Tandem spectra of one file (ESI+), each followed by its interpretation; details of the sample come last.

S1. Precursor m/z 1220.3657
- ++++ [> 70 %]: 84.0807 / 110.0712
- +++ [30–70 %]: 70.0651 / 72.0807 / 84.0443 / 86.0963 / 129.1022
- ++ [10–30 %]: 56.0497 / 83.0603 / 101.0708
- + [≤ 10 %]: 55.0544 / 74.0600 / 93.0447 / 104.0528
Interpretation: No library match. No confident formula. Fragments with one fitting formula: 129.1022 C6H13N2O+, 110.0712 C5H8N3+, 101.0708 C4H9N2O+, 93.0447 C5H5N2+, 86.0963 C5H12N+, 84.0807 C5H10N+, 84.0443 C4H6NO+, 83.0603 C4H7N2+, 74.0600 C3H8NO+, 72.0807 C4H10N+, 70.0651 C4H8N+, 56.0497 C3H6N+, 55.0544 C4H7+. Often a marker: 110.0712 (histidine immonium), 86.0963 (leucine or isoleucine immonium), 84.0807 (lysine or pipecolate immonium); isomers are possible. RT = 249 s

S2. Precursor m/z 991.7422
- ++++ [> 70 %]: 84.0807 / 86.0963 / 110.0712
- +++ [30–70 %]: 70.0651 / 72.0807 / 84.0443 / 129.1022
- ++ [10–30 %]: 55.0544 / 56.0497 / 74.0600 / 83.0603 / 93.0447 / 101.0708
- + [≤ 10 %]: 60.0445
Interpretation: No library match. No confident formula. Fragments with one fitting formula: 129.1022 C6H13N2O+, 110.0712 C5H8N3+, 101.0708 C4H9N2O+, 93.0447 C5H5N2+, 86.0963 C5H12N+, 84.0807 C5H10N+, 84.0443 C4H6NO+, 83.0603 C4H7N2+, 74.0600 C3H8NO+, 72.0807 C4H10N+, 70.0651 C4H8N+, 60.0445 C2H6NO+, 56.0497 C3H6N+, 55.0544 C4H7+. Often a marker: 110.0712 (histidine immonium), 86.0963 (leucine or isoleucine immonium), 84.0807 (lysine or pipecolate immonium); isomers are possible. RT = 249 s

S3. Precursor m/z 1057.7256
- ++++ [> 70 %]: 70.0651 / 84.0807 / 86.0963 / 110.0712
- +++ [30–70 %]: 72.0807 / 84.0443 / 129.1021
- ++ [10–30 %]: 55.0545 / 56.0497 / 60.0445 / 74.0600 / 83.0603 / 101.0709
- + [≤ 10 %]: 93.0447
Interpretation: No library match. No confident formula. Fragments with one fitting formula: 129.1021 C6H13N2O+, 110.0712 C5H8N3+, 101.0709 C4H9N2O+, 93.0447 C5H5N2+, 86.0963 C5H12N+, 84.0807 C5H10N+, 84.0443 C4H6NO+, 83.0603 C4H7N2+, 74.0600 C3H8NO+, 72.0807 C4H10N+, 70.0651 C4H8N+, 60.0445 C2H6NO+, 56.0497 C3H6N+, 55.0545 C4H7+. Often a marker: 110.0712 (histidine immonium), 86.0963 (leucine or isoleucine immonium), 84.0807 (lysine or pipecolate immonium); isomers are possible. RT = 249 s

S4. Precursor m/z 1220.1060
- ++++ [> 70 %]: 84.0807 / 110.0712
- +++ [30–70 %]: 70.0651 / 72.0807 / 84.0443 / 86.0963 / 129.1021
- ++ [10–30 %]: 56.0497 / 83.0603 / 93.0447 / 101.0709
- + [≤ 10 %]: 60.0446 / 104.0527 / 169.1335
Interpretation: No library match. No confident formula. Fragments with one fitting formula: 169.1335 C9H17N2O+, 129.1021 C6H13N2O+, 110.0712 C5H8N3+, 101.0709 C4H9N2O+, 93.0447 C5H5N2+, 86.0963 C5H12N+, 84.0807 C5H10N+, 84.0443 C4H6NO+, 83.0603 C4H7N2+, 72.0807 C4H10N+, 70.0651 C4H8N+, 60.0446 C2H6NO+, 56.0497 C3H6N+. Often a marker: 110.0712 (histidine immonium), 86.0963 (leucine or isoleucine immonium), 84.0807 (lysine or pipecolate immonium); isomers are possible. RT = 249 s

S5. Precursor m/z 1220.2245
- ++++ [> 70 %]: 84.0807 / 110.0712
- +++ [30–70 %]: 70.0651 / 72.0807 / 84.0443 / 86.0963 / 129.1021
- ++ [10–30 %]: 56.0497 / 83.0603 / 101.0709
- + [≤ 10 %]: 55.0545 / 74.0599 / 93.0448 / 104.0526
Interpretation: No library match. No confident formula. Fragments with one fitting formula: 129.1021 C6H13N2O+, 110.0712 C5H8N3+, 101.0709 C4H9N2O+, 93.0448 C5H5N2+, 86.0963 C5H12N+, 84.0807 C5H10N+, 84.0443 C4H6NO+, 83.0603 C4H7N2+, 74.0599 C3H8NO+, 72.0807 C4H10N+, 70.0651 C4H8N+, 56.0497 C3H6N+, 55.0545 C4H7+. Often a marker: 110.0712 (histidine immonium), 86.0963 (leucine or isoleucine immonium), 84.0807 (lysine or pipecolate immonium); isomers are possible. RT = 249 s

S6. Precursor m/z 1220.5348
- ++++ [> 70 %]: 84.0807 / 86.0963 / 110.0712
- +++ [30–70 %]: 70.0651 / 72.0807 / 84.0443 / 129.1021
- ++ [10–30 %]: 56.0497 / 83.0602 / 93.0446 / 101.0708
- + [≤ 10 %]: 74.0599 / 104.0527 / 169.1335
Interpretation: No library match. No confident formula. Fragments with one fitting formula: 169.1335 C9H17N2O+, 129.1021 C6H13N2O+, 110.0712 C5H8N3+, 101.0708 C4H9N2O+, 93.0446 C5H5N2+, 86.0963 C5H12N+, 84.0807 C5H10N+, 84.0443 C4H6NO+, 83.0602 C4H7N2+, 74.0599 C3H8NO+, 72.0807 C4H10N+, 70.0651 C4H8N+, 56.0497 C3H6N+. Often a marker: 110.0712 (histidine immonium), 86.0963 (leucine or isoleucine immonium), 84.0807 (lysine or pipecolate immonium); isomers are possible. RT = 249 s

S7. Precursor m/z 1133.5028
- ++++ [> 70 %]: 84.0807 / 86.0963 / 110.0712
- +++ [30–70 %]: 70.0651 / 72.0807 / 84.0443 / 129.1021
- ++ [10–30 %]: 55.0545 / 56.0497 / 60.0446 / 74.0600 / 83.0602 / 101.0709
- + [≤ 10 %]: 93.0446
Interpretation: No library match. No confident formula. Fragments with one fitting formula: 129.1021 C6H13N2O+, 110.0712 C5H8N3+, 101.0709 C4H9N2O+, 93.0446 C5H5N2+, 86.0963 C5H12N+, 84.0807 C5H10N+, 84.0443 C4H6NO+, 83.0602 C4H7N2+, 74.0600 C3H8NO+, 72.0807 C4H10N+, 70.0651 C4H8N+, 60.0446 C2H6NO+, 56.0497 C3H6N+, 55.0545 C4H7+. Often a marker: 110.0712 (histidine immonium), 86.0963 (leucine or isoleucine immonium), 84.0807 (lysine or pipecolate immonium); isomers are possible. RT = 250 s

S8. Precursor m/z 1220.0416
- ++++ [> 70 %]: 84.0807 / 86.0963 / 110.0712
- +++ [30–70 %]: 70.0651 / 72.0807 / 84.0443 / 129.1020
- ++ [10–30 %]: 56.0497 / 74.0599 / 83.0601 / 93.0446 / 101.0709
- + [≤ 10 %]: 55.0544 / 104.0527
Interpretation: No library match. No confident formula. Fragments with one fitting formula: 129.1020 C6H13N2O+, 110.0712 C5H8N3+, 101.0709 C4H9N2O+, 93.0446 C5H5N2+, 86.0963 C5H12N+, 84.0807 C5H10N+, 84.0443 C4H6NO+, 83.0601 C4H7N2+, 74.0599 C3H8NO+, 72.0807 C4H10N+, 70.0651 C4H8N+, 56.0497 C3H6N+, 55.0544 C4H7+. Often a marker: 110.0712 (histidine immonium), 86.0963 (leucine or isoleucine immonium), 84.0807 (lysine or pipecolate immonium); isomers are possible. RT = 250 s

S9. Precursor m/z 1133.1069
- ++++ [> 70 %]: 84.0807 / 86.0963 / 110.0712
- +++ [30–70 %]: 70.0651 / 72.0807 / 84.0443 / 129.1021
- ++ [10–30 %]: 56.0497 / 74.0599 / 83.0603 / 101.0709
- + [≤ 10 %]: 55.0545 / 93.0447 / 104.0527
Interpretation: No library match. No confident formula. Fragments with one fitting formula: 129.1021 C6H13N2O+, 110.0712 C5H8N3+, 101.0709 C4H9N2O+, 93.0447 C5H5N2+, 86.0963 C5H12N+, 84.0807 C5H10N+, 84.0443 C4H6NO+, 83.0603 C4H7N2+, 74.0599 C3H8NO+, 72.0807 C4H10N+, 70.0651 C4H8N+, 56.0497 C3H6N+, 55.0545 C4H7+. Often a marker: 110.0712 (histidine immonium), 86.0963 (leucine or isoleucine immonium), 84.0807 (lysine or pipecolate immonium); isomers are possible. RT = 250 s

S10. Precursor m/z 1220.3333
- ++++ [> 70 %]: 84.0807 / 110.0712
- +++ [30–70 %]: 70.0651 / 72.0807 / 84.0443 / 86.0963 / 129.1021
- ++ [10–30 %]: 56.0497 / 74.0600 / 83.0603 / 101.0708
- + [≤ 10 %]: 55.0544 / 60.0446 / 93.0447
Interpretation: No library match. No confident formula. Fragments with one fitting formula: 129.1021 C6H13N2O+, 110.0712 C5H8N3+, 101.0708 C4H9N2O+, 93.0447 C5H5N2+, 86.0963 C5H12N+, 84.0807 C5H10N+, 84.0443 C4H6NO+, 83.0603 C4H7N2+, 74.0600 C3H8NO+, 72.0807 C4H10N+, 70.0651 C4H8N+, 60.0446 C2H6NO+, 56.0497 C3H6N+, 55.0544 C4H7+. Often a marker: 110.0712 (histidine immonium), 86.0963 (leucine or isoleucine immonium), 84.0807 (lysine or pipecolate immonium); isomers are possible. RT = 250 s

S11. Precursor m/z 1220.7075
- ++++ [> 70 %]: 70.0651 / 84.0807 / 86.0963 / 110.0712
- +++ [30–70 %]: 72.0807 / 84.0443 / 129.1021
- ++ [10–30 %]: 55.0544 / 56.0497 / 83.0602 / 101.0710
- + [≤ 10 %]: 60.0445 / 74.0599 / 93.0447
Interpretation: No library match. No confident formula. Fragments with one fitting formula: 129.1021 C6H13N2O+, 110.0712 C5H8N3+, 101.0710 C4H9N2O+, 93.0447 C5H5N2+, 86.0963 C5H12N+, 84.0807 C5H10N+, 84.0443 C4H6NO+, 83.0602 C4H7N2+, 74.0599 C3H8NO+, 72.0807 C4H10N+, 70.0651 C4H8N+, 60.0445 C2H6NO+, 56.0497 C3H6N+, 55.0544 C4H7+. Often a marker: 110.0712 (histidine immonium), 86.0963 (leucine or isoleucine immonium), 84.0807 (lysine or pipecolate immonium); isomers are possible. RT = 251 s

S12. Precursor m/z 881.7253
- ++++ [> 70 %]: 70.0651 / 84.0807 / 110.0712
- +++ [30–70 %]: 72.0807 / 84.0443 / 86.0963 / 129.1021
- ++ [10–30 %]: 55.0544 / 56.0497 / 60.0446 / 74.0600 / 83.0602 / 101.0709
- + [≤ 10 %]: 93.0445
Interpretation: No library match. No confident formula. Fragments with one fitting formula: 129.1021 C6H13N2O+, 110.0712 C5H8N3+, 101.0709 C4H9N2O+, 93.0445 C5H5N2+, 86.0963 C5H12N+, 84.0807 C5H10N+, 84.0443 C4H6NO+, 83.0602 C4H7N2+, 74.0600 C3H8NO+, 72.0807 C4H10N+, 70.0651 C4H8N+, 60.0446 C2H6NO+, 56.0497 C3H6N+, 55.0544 C4H7+. Often a marker: 110.0712 (histidine immonium), 86.0963 (leucine or isoleucine immonium), 84.0807 (lysine or pipecolate immonium); isomers are possible. RT = 251 s

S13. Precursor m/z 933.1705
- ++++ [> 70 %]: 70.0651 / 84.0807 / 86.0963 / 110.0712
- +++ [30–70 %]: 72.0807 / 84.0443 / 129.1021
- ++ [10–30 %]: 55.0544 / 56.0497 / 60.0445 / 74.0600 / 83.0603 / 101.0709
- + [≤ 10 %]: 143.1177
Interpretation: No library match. No confident formula. Fragments with one fitting formula: 143.1177 C7H15N2O+, 129.1021 C6H13N2O+, 110.0712 C5H8N3+, 101.0709 C4H9N2O+, 86.0963 C5H12N+, 84.0807 C5H10N+, 84.0443 C4H6NO+, 83.0603 C4H7N2+, 74.0600 C3H8NO+, 72.0807 C4H10N+, 70.0651 C4H8N+, 60.0445 C2H6NO+, 56.0497 C3H6N+, 55.0544 C4H7+. Often a marker: 110.0712 (histidine immonium), 86.0963 (leucine or isoleucine immonium), 84.0807 (lysine or pipecolate immonium); isomers are possible. RT = 251 s

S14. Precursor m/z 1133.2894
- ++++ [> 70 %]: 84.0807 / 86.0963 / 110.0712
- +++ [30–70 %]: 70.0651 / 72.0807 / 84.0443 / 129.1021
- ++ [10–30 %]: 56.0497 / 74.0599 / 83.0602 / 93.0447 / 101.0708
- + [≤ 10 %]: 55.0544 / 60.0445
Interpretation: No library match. No confident formula. Fragments with one fitting formula: 129.1021 C6H13N2O+, 110.0712 C5H8N3+, 101.0708 C4H9N2O+, 93.0447 C5H5N2+, 86.0963 C5H12N+, 84.0807 C5H10N+, 84.0443 C4H6NO+, 83.0602 C4H7N2+, 74.0599 C3H8NO+, 72.0807 C4H10N+, 70.0651 C4H8N+, 60.0445 C2H6NO+, 56.0497 C3H6N+, 55.0544 C4H7+. Often a marker: 110.0712 (histidine immonium), 86.0963 (leucine or isoleucine immonium), 84.0807 (lysine or pipecolate immonium); isomers are possible. RT = 251 s

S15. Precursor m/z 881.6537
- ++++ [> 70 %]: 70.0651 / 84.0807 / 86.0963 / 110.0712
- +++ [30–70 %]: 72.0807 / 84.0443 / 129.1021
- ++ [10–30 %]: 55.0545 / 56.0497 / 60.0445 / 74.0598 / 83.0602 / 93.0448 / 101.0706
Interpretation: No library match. No confident formula. Fragments with one fitting formula: 129.1021 C6H13N2O+, 110.0712 C5H8N3+, 101.0706 C4H9N2O+, 93.0448 C5H5N2+, 86.0963 C5H12N+, 84.0807 C5H10N+, 84.0443 C4H6NO+, 83.0602 C4H7N2+, 74.0598 C3H8NO+, 72.0807 C4H10N+, 70.0651 C4H8N+, 60.0445 C2H6NO+, 56.0497 C3H6N+, 55.0545 C4H7+. Often a marker: 110.0712 (histidine immonium), 86.0963 (leucine or isoleucine immonium), 84.0807 (lysine or pipecolate immonium); isomers are possible. RT = 252 s

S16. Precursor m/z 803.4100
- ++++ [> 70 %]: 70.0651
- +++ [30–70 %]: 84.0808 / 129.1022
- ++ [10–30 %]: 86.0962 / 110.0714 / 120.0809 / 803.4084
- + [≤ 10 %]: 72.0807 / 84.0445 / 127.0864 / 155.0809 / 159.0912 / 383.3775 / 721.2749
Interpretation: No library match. No confident formula. Fragments with one fitting formula: 159.0912 C10H11N2+, 129.1022 C6H13N2O+, 127.0864 C6H11N2O+, 120.0809 C8H10N+, 110.0714 C5H8N3+, 86.0962 C5H12N+, 84.0808 C5H10N+, 84.0445 C4H6NO+, 72.0807 C4H10N+, 70.0651 C4H8N+. Often a marker: 120.0809 (phenylalanine immonium), 86.0962 (leucine or isoleucine immonium), 84.0808 (lysine or pipecolate immonium); isomers are possible. RT = 252 s

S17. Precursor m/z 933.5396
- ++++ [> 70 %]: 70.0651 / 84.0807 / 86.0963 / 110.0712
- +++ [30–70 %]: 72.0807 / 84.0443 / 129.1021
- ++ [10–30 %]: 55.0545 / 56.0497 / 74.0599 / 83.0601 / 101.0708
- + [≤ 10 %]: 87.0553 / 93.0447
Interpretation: Tentative composition C42H74N10NaO12+. This ion alone may not settle the call. RT = 252 s.
Peaks: m/z 129.1021 C6H13N2O+; m/z 110.0712 C5H8N3+; m/z 101.0708 C4H9N2O+; m/z 93.0447 C5H5N2+; m/z 87.0553 C3H7N2O+; m/z 86.0963 C5H12N+; m/z 84.0807 C5H10N+; m/z 84.0443 C4H6NO+; m/z 83.0601 C4H7N2+; m/z 74.0599 C3H8NO+; m/z 72.0807 C4H10N+; m/z 70.0651 C4H8N+; m/z 56.0497 C3H6N+; m/z 55.0545 C4H7+

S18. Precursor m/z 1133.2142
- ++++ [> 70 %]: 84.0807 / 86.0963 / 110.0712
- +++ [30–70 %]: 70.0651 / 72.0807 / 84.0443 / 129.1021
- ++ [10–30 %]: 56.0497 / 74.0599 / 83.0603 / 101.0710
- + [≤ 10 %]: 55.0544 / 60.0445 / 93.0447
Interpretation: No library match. No confident formula. Fragments with one fitting formula: 129.1021 C6H13N2O+, 110.0712 C5H8N3+, 101.0710 C4H9N2O+, 93.0447 C5H5N2+, 86.0963 C5H12N+, 84.0807 C5H10N+, 84.0443 C4H6NO+, 83.0603 C4H7N2+, 74.0599 C3H8NO+, 72.0807 C4H10N+, 70.0651 C4H8N+, 60.0445 C2H6NO+, 56.0497 C3H6N+, 55.0544 C4H7+. Often a marker: 110.0712 (histidine immonium), 86.0963 (leucine or isoleucine immonium), 84.0807 (lysine or pipecolate immonium); isomers are possible. RT = 252 s

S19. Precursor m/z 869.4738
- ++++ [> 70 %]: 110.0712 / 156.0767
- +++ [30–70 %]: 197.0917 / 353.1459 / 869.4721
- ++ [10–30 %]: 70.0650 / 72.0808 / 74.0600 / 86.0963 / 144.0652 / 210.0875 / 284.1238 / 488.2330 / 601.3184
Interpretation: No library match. No confident formula. Fragments with one fitting formula: 156.0767 C6H10N3O2+, 144.0652 C6H10NO3+, 110.0712 C5H8N3+, 86.0963 C5H12N+, 74.0600 C3H8NO+, 72.0808 C4H10N+, 70.0650 C4H8N+. Often a marker: 110.0712 (histidine immonium), 86.0963 (leucine or isoleucine immonium), 70.0650 (proline immonium); isomers are possible. RT = 253 s

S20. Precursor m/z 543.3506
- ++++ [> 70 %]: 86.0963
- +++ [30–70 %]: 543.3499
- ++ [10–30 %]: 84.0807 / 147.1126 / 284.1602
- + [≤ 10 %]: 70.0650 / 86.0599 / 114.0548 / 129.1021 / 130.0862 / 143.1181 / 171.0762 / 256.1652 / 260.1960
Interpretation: Tentative composition C25H47N6O7+. RT = 253 s.
Peaks: m/z 543.3499 C25H47N6O7+ precursor; m/z 284.1602 C13H22N3O4+; m/z 260.1960 C12H26N3O3+; m/z 256.1652 C12H22N3O3+; m/z 147.1126 C6H15N2O2+; m/z 143.1181 C7H15N2O+; m/z 130.0862 C6H12NO2+; m/z 129.1021 C6H13N2O+; m/z 114.0548 C5H8NO2+; m/z 86.0963 C5H12N+; m/z 84.0807 C5H10N+; m/z 70.0650 C4H8N+

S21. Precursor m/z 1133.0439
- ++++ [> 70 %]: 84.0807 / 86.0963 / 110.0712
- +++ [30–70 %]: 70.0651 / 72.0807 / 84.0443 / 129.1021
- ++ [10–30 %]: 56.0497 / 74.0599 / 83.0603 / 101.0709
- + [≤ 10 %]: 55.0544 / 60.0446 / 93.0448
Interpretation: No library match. No confident formula. Fragments with one fitting formula: 129.1021 C6H13N2O+, 110.0712 C5H8N3+, 101.0709 C4H9N2O+, 93.0448 C5H5N2+, 86.0963 C5H12N+, 84.0807 C5H10N+, 84.0443 C4H6NO+, 83.0603 C4H7N2+, 74.0599 C3H8NO+, 72.0807 C4H10N+, 70.0651 C4H8N+, 60.0446 C2H6NO+, 56.0497 C3H6N+, 55.0544 C4H7+. Often a marker: 110.0712 (histidine immonium), 86.0963 (leucine or isoleucine immonium), 84.0807 (lysine or pipecolate immonium); isomers are possible. RT = 254 s

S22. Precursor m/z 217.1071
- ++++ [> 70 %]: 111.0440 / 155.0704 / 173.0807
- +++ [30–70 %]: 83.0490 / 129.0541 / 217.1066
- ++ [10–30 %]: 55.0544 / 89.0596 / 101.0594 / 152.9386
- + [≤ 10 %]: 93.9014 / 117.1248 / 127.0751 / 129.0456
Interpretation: [M+H]+ of C10H16O5; best candidate, uncertain: Lactone G (AA-DEG), O=C1CCCCC(=O)OCCOCCO1. RT = 260 s.
Ranked candidates for C10H16O5 [M+H]+: Lactone G (AA-DEG), O=C1CCCCC(=O)OCCOCCO1 60%; other 40%
Peaks: m/z 217.1066 C10H17O5+ precursor; m/z 173.0807 C8H13O4+ (loss of C2H4O); m/z 155.0704 C8H11O3+ (loss of C2H6O2); m/z 129.0541 C6H9O3+ (loss of C4H8O2); m/z 127.0751 C7H11O2+ (loss of C3H6O3); m/z 111.0440 C6H7O2+ (loss of C4H10O3); m/z 101.0594 C5H9O2+ (loss of C5H8O3); m/z 89.0596 C4H9O2+ (loss of C6H8O3); m/z 83.0490 C5H7O+ (loss of C5H10O4); m/z 55.0544 C4H7+ (loss of C6H10O5)

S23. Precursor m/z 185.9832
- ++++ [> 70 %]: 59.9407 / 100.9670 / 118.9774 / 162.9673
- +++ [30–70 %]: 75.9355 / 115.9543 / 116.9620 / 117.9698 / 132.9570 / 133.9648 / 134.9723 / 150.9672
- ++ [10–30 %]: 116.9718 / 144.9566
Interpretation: Reads as inorganic or metal-containing ion. RT = 266 s

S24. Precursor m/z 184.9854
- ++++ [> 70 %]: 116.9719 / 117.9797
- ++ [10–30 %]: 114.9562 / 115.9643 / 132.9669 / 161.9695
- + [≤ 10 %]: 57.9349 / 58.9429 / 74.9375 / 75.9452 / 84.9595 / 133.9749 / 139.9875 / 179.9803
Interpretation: Reads as inorganic or metal-containing ion. RT = 266 s

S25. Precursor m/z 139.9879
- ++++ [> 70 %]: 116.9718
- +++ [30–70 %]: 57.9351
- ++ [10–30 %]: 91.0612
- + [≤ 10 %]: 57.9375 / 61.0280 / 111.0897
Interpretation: Reads as inorganic or metal-containing ion. This scan alone may not settle the call. RT = 266 s

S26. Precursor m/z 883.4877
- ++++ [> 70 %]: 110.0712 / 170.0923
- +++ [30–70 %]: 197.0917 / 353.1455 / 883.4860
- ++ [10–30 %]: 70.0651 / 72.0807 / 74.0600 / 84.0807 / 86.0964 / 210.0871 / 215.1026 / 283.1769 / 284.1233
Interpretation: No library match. No confident formula. Fragments with one fitting formula: 170.0923 C7H12N3O2+, 110.0712 C5H8N3+, 86.0964 C5H12N+, 84.0807 C5H10N+, 74.0600 C3H8NO+, 72.0807 C4H10N+, 70.0651 C4H8N+. Often a marker: 110.0712 (histidine immonium), 86.0964 (leucine or isoleucine immonium), 84.0807 (lysine or pipecolate immonium); isomers are possible. RT = 267 s

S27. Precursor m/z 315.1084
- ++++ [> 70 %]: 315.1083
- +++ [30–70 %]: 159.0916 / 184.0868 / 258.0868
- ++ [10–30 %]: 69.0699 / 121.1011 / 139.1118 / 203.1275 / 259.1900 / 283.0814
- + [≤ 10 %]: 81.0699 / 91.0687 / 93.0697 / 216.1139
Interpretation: Tentative composition C15H15N4O4+. RT = 267 s.
Peaks: m/z 315.1083 C15H15N4O4+ precursor; m/z 283.0814 C14H11N4O3+ (loss of CH4O); m/z 258.0868 C13H12N3O3+ (loss of C2H3NO); m/z 216.1139 C12H14N3O+ (loss of C3HNO3); m/z 184.0868 C11H10N3+ (loss of C4H5NO4); m/z 159.0916 C10H11N2+ (loss of C5H4N2O4); m/z 93.0697 C7H9+; m/z 81.0699 C6H9+; m/z 69.0699 C5H9+

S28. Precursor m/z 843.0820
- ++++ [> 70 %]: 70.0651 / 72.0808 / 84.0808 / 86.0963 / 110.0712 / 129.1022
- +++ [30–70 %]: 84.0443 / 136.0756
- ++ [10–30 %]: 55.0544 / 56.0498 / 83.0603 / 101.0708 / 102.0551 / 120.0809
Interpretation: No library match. No confident formula. Fragments with one fitting formula: 136.0756 C8H10NO+, 129.1022 C6H13N2O+, 120.0809 C8H10N+, 110.0712 C5H8N3+, 102.0551 C4H8NO2+, 101.0708 C4H9N2O+, 86.0963 C5H12N+, 84.0808 C5H10N+, 84.0443 C4H6NO+, 83.0603 C4H7N2+, 72.0808 C4H10N+, 70.0651 C4H8N+, 56.0498 C3H6N+, 55.0544 C4H7+. Often a marker: 136.0756 (tyrosine immonium), 120.0809 (phenylalanine immonium), 110.0712 (histidine immonium); isomers are possible. RT = 267 s

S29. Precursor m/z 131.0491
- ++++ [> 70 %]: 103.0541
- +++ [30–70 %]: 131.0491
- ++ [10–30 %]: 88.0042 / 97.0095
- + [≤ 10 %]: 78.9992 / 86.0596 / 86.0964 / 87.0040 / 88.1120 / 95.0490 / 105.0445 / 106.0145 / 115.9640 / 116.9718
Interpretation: [M+H-H2O]+ of C9H8O2; best candidate, uncertain: Cinnamic acid, O=C(O)C=Cc1ccccc1. RT = 268 s.
Ranked candidates for C9H8O2 [M+H-H2O]+: Cinnamic acid, O=C(O)C=Cc1ccccc1 68%; other 32%
Peaks: m/z 131.0491 C9H7O+ precursor; m/z 103.0541 C8H7+ (loss of CO)

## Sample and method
Organism: Mus musculus
Mass spectrometer: Q Exactive
Sample metadata: genotype: Baat knockout; extract: 70% methanol; material: kidney
Title: BAAT knockout mouse metabolome
